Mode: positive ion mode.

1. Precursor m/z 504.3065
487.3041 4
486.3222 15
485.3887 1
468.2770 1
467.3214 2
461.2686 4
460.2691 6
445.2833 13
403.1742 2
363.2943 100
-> Ion formula probably C25H47NO7P+. This scan alone may not settle the call. Retention 18.0 min.

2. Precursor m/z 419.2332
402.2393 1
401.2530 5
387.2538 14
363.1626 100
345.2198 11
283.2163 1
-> Ion formula probably C24H36O4P+. Possibly formed in the source. Much of the strong signal is not assigned to this ion. Retention 18.0 min.

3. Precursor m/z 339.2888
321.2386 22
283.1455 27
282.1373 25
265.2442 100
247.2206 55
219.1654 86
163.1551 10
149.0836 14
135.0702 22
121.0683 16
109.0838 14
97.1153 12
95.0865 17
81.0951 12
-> The ion is C21H39O3+. This scan alone may not settle the call. Much of the strong signal is not assigned to this ion. Retention 18.1 min.

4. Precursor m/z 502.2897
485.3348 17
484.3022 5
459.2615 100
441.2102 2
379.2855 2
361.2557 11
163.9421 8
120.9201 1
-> The ion is C23H46NNaO7P+. This scan alone may not settle the call. Much of the strong signal is not assigned to this ion. Retention 18.2 min.

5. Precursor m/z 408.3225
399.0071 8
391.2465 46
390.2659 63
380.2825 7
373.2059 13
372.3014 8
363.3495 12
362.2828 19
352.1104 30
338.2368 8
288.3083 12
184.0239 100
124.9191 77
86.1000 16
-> Ion formula probably C21H47NO4P+. Retention 18.2 min.

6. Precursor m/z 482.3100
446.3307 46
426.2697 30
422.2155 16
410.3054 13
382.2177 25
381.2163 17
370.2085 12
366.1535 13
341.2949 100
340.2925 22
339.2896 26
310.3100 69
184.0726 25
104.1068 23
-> By mass alone: 104.1068 C5H14NO+. Commonly read as 104.1068 (choline), though other structures fit. No confident formula. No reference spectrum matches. Retention 18.2 min.

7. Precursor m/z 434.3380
434.3385 100 precursor
363.2499 1
334.2428 1
333.2398 4
184.0733 19 C5H15NO4P+
124.9998 19 C2H6O4P+
-> Ion C23H49NO4P+, likely [M+H]+ of C23H48NO4P; structure open. Retention 18.5 min.
Chance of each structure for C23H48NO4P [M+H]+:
- oleylphosphocholine, CCCCCCCCC=CCCCCCCCCOP(=O)([O-])OCC[N+](C)(C)C (30%)
- other (70%)

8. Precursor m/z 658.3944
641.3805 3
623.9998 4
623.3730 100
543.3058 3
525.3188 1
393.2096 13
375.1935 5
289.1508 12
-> The ion is C37H56NO9+. This scan alone may not settle the call. Much of the strong signal is not assigned to this ion. Retention 18.6 min.

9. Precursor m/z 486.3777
343.2111 12 C18H31O6+ from *c1ccc(OCCOCCOCCOCCOCCOCC)cc1
315.1802 9 C16H27O6+
291.2315 69
247.2053 45 C17H27O+ from *CCOc1ccc(CCCCCCCCC)cc1
227.1277 9 C12H19O4+
209.1169 25 C12H17O3+
165.0909 74 C10H13O2+
161.1170 20 C8H17O3+ from *CCOCCOCCOCC
147.0802 13 C10H11O+
133.0858 30
121.0648 64 C8H9O+
117.0910 100 C6H13O2+ from *CCOCCOCC
117.0546 60 C5H9O3+
103.0389 46 C4H7O3+
-> [M+NH4]+ of C27H48O6, probably CCCCCCCCCc1ccc(OCCOCCOCCOCCOCCOCC)cc1. Retention 18.7 min.
Chance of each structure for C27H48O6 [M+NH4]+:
- CCCCCCCCCc1ccc(OCCOCCOCCOCCOCCOCC)cc1 (73%)
- other (27%)

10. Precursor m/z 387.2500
387.2506 100 precursor
351.2074 19
341.2089 37
331.1884 14 C20H27O4+ (loss of C4H8)
331.1491 16
315.2290 24
313.2193 12
285.1842 21 C19H25O2+
284.2942 15
270.2788 38
233.1532 77 C15H21O2+
229.1217 23 C15H17O2+
111.0802 9 C7H11O+
99.0440 31 C5H7O2+
-> Ion C24H35O4+, likely [M+H]+ of C24H34O4; structure open. Retention 18.8 min.

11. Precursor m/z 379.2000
379.2001 100 precursor
351.2053 9 C19H33ClNaO2+ (loss of CO)
343.2238 22 C20H32NaO3+ (loss of HCl)
323.1847 3
323.1055 1
315.2288 4 C19H32NaO2+ (loss of CHClO)
267.0414 1
260.1726 1
219.1742 5 C15H23O+
-> Ion formula probably C20H33ClNaO3+. Retention 19.0 min.

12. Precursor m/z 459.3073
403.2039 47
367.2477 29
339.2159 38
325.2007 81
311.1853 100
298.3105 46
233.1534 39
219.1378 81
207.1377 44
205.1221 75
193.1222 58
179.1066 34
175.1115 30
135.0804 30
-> By mass alone: 135.0804 C9H11O+. Tentative formulas, best first: C26H44NaO5+, score 0.14; C28H43O5+, score 0.11. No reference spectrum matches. Retention 19.1 min.

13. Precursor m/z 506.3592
506.3596 100 precursor
446.2721 1
365.3044 5 C23H41O3+
240.0994 15 C8H19NO5P+
184.0732 14 C5H15NO4P+
181.0258 10 C5H10O5P+
124.9997 4 C2H6O4P+
104.1070 35 C5H14NO+
95.0856 1
-> Ion C26H53NO6P+, likely [M+H]+ of C26H52NO6P; structure open. Retention 19.3 min.

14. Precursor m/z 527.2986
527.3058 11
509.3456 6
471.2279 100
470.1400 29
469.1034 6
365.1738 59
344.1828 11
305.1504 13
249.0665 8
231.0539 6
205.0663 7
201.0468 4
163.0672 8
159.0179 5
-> Ion formula probably C31H43O7+. This scan alone may not settle the call. Much of the strong signal is not assigned to this ion. Retention 19.3 min.

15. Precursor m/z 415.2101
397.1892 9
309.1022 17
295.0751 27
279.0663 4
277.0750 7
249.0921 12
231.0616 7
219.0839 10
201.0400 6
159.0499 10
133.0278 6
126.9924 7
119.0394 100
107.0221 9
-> The ion is C24H31O6+. This scan alone may not settle the call. Much of the strong signal is not assigned to this ion. Retention 19.4 min.

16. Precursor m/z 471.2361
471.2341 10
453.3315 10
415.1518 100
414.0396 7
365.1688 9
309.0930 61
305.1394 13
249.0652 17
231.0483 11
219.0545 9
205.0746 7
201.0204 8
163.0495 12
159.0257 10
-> The ion is C27H35O7+. This scan alone may not settle the call. Much of the strong signal is not assigned to this ion. Retention 19.4 min.

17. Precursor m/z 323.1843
323.1847 100 precursor
267.1222 18 C14H19O5+ (loss of C4H8)
205.1217 2
201.0905 1
163.1115 60 C11H15O+
161.0806 17 C7H13O4+
159.0803 2
149.0594 10 C9H9O2+
107.0490 3 C7H7O+
101.0596 5 C5H9O2+
-> Ion formula probably C18H27O5+. Retention 19.4 min.
Chance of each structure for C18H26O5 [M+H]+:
- CC(C)(C)c1cc(CCC(=O)OCC2(CO)COC2)ccc1O (in silico) (14%)
- other (86%)

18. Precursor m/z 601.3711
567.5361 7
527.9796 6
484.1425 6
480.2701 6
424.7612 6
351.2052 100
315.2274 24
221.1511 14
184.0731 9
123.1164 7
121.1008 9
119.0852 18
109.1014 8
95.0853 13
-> By mass alone: 123.1164 C9H15+, 121.1008 C9H13+, 119.0852 C9H11+, 109.1014 C8H13+, 95.0853 C7H11+. No confident formula. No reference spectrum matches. Retention 19.5 min.

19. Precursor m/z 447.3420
447.3437 100 precursor
429.3333 7 C26H46NaO3+ (loss of H2O)
417.3332 1 C25H46NaO3+ (loss of CH2O)
411.2873 1
359.2552 17 C21H36NaO3+ (loss of C5H12O)
347.2553 11 C20H36NaO3+
329.2455 1 C20H34NaO2+
159.1019 1 C8H15O3+
-> Ion formula probably C26H48NaO4+. This scan alone may not settle the call. Retention 19.7 min.

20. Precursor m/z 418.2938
362.1664 12
347.2516 13
330.2466 19
329.2449 42
299.2001 16 C20H27O2+
298.3118 14
289.1433 35 C17H21O4+
259.2054 89 C18H27O+
203.1427 100 C14H19O+
176.9910 20
147.0801 49 C10H11O+
143.0701 17 C7H11O3+
120.0888 16
119.0854 31 C9H11+
-> Ion formula probably C25H40NO4+. This scan alone may not settle the call. Retention 19.8 min.
Chance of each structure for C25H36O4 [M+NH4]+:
- Lenabasum, CCCCCCC(C)(C)c1cc(O)c2c(c1)OC(C)(C)C1CC=C(C(=O)O)CC21 (35%)
- other (65%)

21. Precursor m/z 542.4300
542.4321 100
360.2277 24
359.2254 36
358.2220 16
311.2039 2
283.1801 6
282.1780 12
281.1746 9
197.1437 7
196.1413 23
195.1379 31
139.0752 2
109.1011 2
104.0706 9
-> By mass alone: 109.1011 C8H13+, 104.0706 C4H10NO2+. No confident formula. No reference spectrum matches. Retention 19.8 min.

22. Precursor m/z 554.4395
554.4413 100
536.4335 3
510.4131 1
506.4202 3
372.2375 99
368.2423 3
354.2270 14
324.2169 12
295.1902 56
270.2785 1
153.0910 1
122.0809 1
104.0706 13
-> Tentative formulas, best first: C32H60NO6+, score 0.86. Under C32H60NO6+: fragments: 372.2375 C19H34NO6+, 354.2270 C19H32NO5+, 324.2169 C18H30NO4+, 295.1902 C17H27O4+. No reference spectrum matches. Retention 19.8 min.

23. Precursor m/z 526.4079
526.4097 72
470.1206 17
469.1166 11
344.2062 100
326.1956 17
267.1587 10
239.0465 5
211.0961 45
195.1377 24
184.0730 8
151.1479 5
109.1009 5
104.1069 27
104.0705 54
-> Tentative formulas, best first: C30H56NO6+, score 0.61. Under C30H56NO6+: main product ions: 344.2062 C17H30NO6+, 326.1956 C17H28NO5+, 267.1587 C15H23O4+, 211.0961 C11H15O4+, 195.1377 C12H19O2+, 151.1479 C11H19+, 109.1009 C8H13+. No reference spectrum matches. Retention 19.9 min.

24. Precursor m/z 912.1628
803.6098 2
708.3085 3
705.0374 3
556.1400 4
511.6630 2
474.1700 2
340.0042 100
239.7979 3
178.8944 2
163.1119 3
153.1274 16 C10H17O+
147.8993 2
135.1166 24 C10H15+
107.0852 3
-> [M+H]+ of C27H44N7O20P3S; a weak lead is 3-Hydroxy-3-methylglutaryl-CoA, CC(O)(CC(=O)O)CC(=O)SCCNC(=O)CCNC(=O)C(O)C(C)(C)COP(=O)(O)OP(=O)(O)OCC1OC(n2cnc3c(N)ncnc32)C(O)C1OP(=O)(O)O or something close to it. Retention 20.0 min.
Chance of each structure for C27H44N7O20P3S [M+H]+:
- 3-Hydroxy-3-methylglutaryl-CoA, CC(O)(CC(=O)O)CC(=O)SCCNC(=O)CCNC(=O)C(O)C(C)(C)COP(=O)(O)OP(=O)(O)OCC1OC(n2cnc3c(N)ncnc32)C(O)C1OP(=O)(O)O (38%)
- other (62%)

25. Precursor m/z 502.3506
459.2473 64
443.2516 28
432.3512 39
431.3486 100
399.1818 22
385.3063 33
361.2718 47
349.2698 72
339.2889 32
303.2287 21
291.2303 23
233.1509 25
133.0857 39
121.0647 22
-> By mass alone: 121.0647 C8H9O+. No confident formula. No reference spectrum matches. Retention 20.2 min.

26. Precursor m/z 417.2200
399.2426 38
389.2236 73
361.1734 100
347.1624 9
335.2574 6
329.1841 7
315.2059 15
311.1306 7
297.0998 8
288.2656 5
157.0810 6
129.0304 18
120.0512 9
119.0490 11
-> Ion formula probably C23H33N2O3S+. Retention 20.3 min.

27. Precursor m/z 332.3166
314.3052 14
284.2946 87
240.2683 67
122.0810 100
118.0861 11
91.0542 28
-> Precursor loses H2O to 314.3052. Tentative formulas, best first: C19H42NO3+, score 0.84. If right, neutral C19H41NO3, [M+H]+. Under C19H42NO3+: peaks explained: 314.3052 C19H40NO2+, 284.2946 C18H38NO+, 240.2683 C16H34N+, 122.0810 C4H12NO3+, 118.0861 C5H12NO2+, 91.0542 C7H7+. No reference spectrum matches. Retention 20.4 min.

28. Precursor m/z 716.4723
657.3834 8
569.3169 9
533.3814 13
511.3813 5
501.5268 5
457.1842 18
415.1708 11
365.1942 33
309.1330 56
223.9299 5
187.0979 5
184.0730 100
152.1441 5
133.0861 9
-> By mass alone: 152.1441 C10H18N+, 133.0861 C6H13O3+. No confident formula. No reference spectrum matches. Retention 20.5 min.

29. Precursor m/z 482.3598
482.3594 23 precursor
421.2708 14
421.2073 3
310.3104 3
267.2672 2
227.2557 2
226.2525 2
184.0731 18 C5H15NO4P+
167.9795 1
155.0101 9 C3H8O5P+
124.9998 3
104.1069 100 C5H14NO+
-> Probably LPC O-16:0, C24H52NO6P, as [M+H]+. Retention 20.5 min.

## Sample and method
Organism: Homo sapiens
Mass spectrometer: LTQ Orbitrap Velos
Preparation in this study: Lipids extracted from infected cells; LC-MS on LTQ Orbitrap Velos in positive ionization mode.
Sample: material: cells; treatment: mock infection; dose: MOI 5; strain: 2B4; method: lipidomics, positive ionization, LTQ Orbitrap Velos; time: 72 h post-infection
Project: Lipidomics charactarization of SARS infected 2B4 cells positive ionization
Keywords: proteomics
MassIVE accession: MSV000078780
